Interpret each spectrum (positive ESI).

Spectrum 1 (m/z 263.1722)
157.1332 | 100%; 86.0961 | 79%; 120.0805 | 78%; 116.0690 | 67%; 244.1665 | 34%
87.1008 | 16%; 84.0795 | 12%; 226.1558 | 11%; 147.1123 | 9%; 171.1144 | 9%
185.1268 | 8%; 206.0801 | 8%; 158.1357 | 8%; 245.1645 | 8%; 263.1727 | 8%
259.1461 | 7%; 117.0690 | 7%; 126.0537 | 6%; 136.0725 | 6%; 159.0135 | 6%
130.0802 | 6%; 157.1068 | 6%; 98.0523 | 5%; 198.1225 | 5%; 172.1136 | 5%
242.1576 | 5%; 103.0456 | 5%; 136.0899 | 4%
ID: Low-mass fragments fit 116.0690 C5H10NO2+, 86.0961 C5H12N+, 84.0795 C5H10N+. RT 1.9 min.

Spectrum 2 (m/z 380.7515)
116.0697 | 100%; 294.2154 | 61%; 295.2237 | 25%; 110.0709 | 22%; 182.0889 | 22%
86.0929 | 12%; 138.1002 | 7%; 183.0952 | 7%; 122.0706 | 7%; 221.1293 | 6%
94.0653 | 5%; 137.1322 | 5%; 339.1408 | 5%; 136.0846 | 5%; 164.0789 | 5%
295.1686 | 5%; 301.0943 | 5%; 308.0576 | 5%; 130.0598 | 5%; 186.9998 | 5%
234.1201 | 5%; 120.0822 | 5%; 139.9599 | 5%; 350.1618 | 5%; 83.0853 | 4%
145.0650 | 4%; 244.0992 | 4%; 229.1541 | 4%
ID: Low-mass fragments fit 137.1322 C10H17+, 116.0697 C5H10NO2+, 94.0653 C6H8N+. RT 3.2 min.

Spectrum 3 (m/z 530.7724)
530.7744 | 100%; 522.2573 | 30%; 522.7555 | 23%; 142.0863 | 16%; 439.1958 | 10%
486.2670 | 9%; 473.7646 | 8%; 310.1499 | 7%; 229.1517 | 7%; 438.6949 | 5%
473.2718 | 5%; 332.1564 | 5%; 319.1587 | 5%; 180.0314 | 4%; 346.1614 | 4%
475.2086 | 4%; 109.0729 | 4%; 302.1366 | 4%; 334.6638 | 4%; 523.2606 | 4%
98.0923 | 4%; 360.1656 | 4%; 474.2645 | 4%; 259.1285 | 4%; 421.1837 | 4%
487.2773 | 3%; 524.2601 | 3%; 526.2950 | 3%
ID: Low-mass fragments fit 142.0863 C7H12NO2+. RT 3.3 min.

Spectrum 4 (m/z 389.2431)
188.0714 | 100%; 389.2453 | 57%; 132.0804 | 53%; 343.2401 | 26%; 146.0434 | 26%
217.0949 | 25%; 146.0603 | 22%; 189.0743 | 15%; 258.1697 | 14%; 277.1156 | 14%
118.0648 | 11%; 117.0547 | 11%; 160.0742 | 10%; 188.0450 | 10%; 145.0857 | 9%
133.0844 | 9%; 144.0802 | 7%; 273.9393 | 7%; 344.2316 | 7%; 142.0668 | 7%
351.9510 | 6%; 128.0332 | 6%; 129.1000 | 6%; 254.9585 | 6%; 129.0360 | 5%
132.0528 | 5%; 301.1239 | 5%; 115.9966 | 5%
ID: Low-mass fragments fit 144.0802 C10H10N+, 132.0804 C9H10N+, 128.0332 C5H6NO3+, 118.0648 C8H8N+, 117.0547 C5H9O3+. RT 3.4 min.

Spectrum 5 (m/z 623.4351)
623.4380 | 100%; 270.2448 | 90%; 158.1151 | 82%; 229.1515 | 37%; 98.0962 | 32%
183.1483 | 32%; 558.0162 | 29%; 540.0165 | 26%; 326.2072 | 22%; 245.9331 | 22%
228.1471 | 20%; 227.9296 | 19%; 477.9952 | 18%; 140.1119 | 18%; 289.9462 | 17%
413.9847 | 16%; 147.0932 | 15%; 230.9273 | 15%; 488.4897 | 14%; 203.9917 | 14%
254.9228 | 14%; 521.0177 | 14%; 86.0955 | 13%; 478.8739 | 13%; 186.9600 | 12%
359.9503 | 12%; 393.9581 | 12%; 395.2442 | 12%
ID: Low-mass fragments fit 98.0962 C6H12N+, 86.0955 C5H12N+. RT 3.5 min.

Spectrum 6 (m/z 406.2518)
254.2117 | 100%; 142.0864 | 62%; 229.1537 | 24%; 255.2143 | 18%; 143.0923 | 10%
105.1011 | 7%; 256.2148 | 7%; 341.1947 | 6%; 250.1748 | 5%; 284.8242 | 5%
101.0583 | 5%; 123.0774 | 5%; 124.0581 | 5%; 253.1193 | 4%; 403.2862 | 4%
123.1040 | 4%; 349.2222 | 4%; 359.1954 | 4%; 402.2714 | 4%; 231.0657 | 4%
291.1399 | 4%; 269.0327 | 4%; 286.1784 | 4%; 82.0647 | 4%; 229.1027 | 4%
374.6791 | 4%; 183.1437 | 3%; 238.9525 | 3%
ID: Low-mass fragments fit 142.0864 C7H12NO2+, 105.1011 C4H13N2O+. RT 3.5 min.

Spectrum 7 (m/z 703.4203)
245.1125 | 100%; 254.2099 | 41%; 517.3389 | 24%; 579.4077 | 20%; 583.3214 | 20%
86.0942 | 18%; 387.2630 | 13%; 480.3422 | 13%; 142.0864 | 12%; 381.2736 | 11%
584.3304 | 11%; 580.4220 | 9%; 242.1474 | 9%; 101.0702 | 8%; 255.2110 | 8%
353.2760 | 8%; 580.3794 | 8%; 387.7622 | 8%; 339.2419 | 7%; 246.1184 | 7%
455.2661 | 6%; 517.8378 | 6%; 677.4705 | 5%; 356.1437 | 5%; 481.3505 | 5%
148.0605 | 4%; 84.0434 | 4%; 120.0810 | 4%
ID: Low-mass fragments fit 142.0864 C7H12NO2+, 101.0702 C4H9N2O+. RT 3.7 min.

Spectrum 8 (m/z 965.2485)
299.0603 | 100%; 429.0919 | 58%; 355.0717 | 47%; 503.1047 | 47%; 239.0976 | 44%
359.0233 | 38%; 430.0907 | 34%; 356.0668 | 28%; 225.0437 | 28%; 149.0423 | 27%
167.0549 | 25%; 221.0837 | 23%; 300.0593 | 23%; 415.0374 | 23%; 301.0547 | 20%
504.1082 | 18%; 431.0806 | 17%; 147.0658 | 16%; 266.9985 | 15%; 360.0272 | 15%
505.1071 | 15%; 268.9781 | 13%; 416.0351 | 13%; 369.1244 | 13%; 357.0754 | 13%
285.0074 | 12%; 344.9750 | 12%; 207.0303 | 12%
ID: Likely siloxane background ion. Estimated probability 0.95. RT 7.7 min.

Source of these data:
Source given for the study: Homo sapiens
Acquired on: maXis
Study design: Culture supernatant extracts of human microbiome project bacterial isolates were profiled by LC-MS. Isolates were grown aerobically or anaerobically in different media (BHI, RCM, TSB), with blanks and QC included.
This injection: method: C18 reverse phase, positive ESI, maXis Impact HD; strain: Gardnerella vaginalis JCP8151A; extract: SPE, 100% methanol elution; setting: anaerobic; medium: tryptic soy broth; material: culture supernatant
Title: HMP cultures full set
Tags: bacteria, cultures, gut
Repository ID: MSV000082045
